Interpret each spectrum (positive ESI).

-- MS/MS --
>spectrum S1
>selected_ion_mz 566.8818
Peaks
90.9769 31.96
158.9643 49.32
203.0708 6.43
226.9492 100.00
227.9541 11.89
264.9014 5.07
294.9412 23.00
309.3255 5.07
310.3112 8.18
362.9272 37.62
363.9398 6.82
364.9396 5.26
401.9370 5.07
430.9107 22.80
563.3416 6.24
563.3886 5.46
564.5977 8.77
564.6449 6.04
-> Reads as inorganic or metal-containing ion. Confidence 0.80. Observed at 9.8 min.

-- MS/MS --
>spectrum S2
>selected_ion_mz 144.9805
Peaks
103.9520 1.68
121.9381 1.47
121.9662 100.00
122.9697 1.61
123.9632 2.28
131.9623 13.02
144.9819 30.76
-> Reads as inorganic or metal-containing ion. Confidence 0.80. Observed at 9.8 min.

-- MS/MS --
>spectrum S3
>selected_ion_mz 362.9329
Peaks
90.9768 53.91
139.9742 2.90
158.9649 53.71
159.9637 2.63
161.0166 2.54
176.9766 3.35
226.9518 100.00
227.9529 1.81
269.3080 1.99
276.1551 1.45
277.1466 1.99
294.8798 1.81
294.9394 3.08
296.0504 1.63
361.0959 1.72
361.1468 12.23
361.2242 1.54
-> Probably not a sample metabolite as such: salt cluster ion, C2H9O10SNa6+. Confidence 0.97. Observed at 9.8 min.

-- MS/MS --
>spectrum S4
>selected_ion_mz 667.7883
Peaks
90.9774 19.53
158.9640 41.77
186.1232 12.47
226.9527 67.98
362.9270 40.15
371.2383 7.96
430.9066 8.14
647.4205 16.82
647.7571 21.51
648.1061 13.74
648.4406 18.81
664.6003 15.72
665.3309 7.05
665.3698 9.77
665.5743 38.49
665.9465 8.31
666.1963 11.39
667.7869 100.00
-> Reads as inorganic or metal-containing ion. Confidence 0.80. Observed at 9.9 min.

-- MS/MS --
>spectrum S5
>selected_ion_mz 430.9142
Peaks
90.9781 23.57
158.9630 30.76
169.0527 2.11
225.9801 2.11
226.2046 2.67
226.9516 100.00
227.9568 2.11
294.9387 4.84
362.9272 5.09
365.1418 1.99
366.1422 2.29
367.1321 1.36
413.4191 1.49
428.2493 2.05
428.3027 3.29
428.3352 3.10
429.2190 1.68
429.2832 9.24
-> Reads as inorganic or metal-containing ion. Confidence 0.80. Observed at 9.9 min.

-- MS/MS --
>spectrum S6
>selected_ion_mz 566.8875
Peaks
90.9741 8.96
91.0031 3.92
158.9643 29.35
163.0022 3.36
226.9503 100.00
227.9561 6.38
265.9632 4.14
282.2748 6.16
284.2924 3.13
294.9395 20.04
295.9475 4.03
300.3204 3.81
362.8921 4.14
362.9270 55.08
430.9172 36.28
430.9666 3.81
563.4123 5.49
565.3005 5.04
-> Reads as inorganic or metal-containing ion. Confidence 0.80. Observed at 10.0 min.

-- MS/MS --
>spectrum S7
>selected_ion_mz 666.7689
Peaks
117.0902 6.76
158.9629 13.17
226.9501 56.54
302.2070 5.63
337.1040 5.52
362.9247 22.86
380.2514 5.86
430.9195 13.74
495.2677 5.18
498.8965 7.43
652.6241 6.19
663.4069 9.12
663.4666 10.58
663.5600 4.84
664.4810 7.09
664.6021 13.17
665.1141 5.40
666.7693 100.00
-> Reads as inorganic or metal-containing ion. Confidence 0.80. Observed at 10.0 min.

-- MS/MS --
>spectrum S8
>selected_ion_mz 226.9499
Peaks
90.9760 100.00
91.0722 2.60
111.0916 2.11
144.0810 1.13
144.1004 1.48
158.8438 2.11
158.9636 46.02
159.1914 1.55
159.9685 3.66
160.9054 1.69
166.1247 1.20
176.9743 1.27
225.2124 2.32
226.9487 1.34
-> Probably not a sample metabolite as such: salt cluster ion, C3HO4F3Na3+. This scan alone may not settle the call. Confidence 0.88. Observed at 10.0 min.

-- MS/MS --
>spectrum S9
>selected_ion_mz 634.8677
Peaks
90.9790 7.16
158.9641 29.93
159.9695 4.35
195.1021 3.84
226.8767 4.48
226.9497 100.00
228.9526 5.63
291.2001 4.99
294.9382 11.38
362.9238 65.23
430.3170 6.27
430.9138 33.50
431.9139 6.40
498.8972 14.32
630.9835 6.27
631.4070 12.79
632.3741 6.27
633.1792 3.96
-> Reads as inorganic or metal-containing ion. Confidence 0.80. Observed at 10.0 min.

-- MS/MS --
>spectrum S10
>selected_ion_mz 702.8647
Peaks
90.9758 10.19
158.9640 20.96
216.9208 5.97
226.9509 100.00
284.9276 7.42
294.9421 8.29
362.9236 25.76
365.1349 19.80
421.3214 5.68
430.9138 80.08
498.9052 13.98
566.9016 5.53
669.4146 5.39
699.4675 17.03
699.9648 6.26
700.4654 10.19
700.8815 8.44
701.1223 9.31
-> Probably not a sample metabolite as such: salt cluster ion, C10H6O16F6Na9+. This scan alone may not settle the call. Confidence 0.87. Observed at 10.0 min.

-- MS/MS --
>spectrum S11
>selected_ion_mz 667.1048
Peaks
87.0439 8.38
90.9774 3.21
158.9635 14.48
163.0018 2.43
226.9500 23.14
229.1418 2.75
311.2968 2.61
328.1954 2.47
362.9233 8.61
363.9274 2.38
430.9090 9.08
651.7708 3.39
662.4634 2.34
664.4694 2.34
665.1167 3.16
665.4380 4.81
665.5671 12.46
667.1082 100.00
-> Reads as inorganic or metal-containing ion. Confidence 0.80. Observed at 10.0 min.

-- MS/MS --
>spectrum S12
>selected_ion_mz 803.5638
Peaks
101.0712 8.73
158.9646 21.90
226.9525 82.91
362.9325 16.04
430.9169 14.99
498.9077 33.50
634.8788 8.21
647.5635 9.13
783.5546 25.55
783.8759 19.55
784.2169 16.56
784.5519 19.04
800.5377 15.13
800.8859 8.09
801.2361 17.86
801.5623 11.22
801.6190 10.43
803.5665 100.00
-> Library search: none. No confident formula. Losses from the precursor: HF to 783.5546. Fragments with one fitting formula: 101.0712 C4H9N2O+. Observed at 10.2 min.

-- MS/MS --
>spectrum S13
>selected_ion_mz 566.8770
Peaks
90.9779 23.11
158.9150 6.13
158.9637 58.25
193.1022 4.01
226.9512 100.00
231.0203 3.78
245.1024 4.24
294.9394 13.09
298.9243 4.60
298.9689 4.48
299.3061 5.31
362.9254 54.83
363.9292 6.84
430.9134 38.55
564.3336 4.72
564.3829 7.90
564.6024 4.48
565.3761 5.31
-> Reads as inorganic or metal-containing ion. Confidence 0.80. Observed at 10.2 min.

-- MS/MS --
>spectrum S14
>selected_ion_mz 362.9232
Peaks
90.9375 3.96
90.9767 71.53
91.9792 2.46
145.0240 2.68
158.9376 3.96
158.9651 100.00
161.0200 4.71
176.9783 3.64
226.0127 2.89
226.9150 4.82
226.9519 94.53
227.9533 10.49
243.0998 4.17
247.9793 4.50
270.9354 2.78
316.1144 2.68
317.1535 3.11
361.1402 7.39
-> Reads as inorganic or metal-containing ion. Confidence 0.80. Observed at 10.2 min.

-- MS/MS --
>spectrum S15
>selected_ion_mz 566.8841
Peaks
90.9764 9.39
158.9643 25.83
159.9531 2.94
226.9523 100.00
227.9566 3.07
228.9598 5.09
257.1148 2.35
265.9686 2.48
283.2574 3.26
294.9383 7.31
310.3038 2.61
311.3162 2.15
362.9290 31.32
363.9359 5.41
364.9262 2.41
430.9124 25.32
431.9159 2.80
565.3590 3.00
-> Reads as inorganic or metal-containing ion. Confidence 0.80. Observed at 10.3 min.

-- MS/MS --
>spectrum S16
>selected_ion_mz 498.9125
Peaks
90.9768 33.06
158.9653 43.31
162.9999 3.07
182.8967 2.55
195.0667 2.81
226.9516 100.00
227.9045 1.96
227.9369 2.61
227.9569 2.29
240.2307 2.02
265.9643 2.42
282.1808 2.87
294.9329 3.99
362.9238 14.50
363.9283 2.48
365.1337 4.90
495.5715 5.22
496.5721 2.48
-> Reads as inorganic or metal-containing ion. Confidence 0.80. Observed at 10.3 min.

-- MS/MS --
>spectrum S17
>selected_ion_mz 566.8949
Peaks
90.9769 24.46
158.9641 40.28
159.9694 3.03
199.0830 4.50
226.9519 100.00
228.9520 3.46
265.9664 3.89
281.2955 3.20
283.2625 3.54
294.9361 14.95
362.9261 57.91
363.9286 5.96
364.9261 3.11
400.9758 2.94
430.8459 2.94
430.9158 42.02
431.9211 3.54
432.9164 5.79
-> Reads as inorganic or metal-containing ion. Confidence 0.80. Observed at 10.4 min.

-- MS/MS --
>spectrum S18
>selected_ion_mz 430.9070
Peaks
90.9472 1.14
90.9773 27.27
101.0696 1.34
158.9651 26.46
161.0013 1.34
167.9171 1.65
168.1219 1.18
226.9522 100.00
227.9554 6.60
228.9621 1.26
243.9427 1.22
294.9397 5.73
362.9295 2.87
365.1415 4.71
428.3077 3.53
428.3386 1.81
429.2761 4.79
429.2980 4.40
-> Reads as inorganic or metal-containing ion. Confidence 0.80. Observed at 10.4 min.

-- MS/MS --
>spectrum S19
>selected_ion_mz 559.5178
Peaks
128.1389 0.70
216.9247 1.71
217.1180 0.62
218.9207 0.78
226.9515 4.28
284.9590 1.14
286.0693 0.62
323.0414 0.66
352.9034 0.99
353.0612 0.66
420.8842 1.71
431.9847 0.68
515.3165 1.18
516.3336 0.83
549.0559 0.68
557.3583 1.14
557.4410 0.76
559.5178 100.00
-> Best ion formula, uncertain: C34H68N2NaO2+. Another ion of the same compound would help confirm this. Observed at 10.4 min.

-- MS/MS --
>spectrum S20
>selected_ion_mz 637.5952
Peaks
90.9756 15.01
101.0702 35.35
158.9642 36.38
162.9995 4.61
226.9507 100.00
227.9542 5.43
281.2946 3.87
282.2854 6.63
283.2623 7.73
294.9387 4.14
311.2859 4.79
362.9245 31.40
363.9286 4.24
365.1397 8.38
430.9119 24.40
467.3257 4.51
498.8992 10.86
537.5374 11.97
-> Reads as inorganic or metal-containing ion. Confidence 0.80. Observed at 10.4 min.

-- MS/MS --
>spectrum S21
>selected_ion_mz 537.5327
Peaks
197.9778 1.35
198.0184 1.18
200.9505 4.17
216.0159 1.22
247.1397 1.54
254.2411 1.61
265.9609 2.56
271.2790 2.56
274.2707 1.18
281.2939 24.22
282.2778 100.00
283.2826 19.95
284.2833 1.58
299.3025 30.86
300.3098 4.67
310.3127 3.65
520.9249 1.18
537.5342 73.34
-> Tentatively N-[2-(hexadecanoylamino)ethyl]hexadecanamide, CCCCCCCCCCCCCCCC(=O)NCCNC(=O)CCCCCCCCCCCCCCC or a related isomer (C34H68N2O2, [M+H]+). This scan alone may not settle the call. Confidence 0.68. Observed at 10.5 min.
Chance of each structure for C34H68N2O2 [M+H]+: N-[2-(hexadecanoylamino)ethyl]hexadecanamide, CCCCCCCCCCCCCCCC(=O)NCCNC(=O)CCCCCCCCCCCCCCC: 0.68 | something else: 0.32

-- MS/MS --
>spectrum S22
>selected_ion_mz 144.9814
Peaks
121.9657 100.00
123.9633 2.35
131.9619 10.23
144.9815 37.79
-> Reads as inorganic or metal-containing ion. Confidence 0.80. Observed at 10.5 min.

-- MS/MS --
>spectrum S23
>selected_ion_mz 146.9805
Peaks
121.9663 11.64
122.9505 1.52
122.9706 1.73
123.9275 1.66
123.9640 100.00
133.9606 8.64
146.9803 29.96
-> Reads as inorganic or metal-containing ion. Confidence 0.80. Observed at 10.5 min.

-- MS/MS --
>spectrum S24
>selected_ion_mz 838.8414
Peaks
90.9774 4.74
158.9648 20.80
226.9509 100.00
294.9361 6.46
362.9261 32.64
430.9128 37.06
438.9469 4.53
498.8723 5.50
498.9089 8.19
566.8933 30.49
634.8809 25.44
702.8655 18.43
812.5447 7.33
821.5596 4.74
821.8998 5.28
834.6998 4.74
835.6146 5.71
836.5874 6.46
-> Probably not a sample metabolite as such: salt cluster ion, C12H8O20F6Na11+. This scan alone may not settle the call. Confidence 0.91. Observed at 10.6 min.

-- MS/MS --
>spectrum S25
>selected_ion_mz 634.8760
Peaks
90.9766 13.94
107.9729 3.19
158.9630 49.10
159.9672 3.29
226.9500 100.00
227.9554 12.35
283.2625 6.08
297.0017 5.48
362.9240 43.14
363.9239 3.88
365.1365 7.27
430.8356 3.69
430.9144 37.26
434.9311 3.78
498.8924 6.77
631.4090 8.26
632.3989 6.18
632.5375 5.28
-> Reads as inorganic or metal-containing ion. Confidence 0.80. Observed at 10.6 min.

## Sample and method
Mass spectrometer: maXis
Run type: blank
Study: Danone fermentation study
Repository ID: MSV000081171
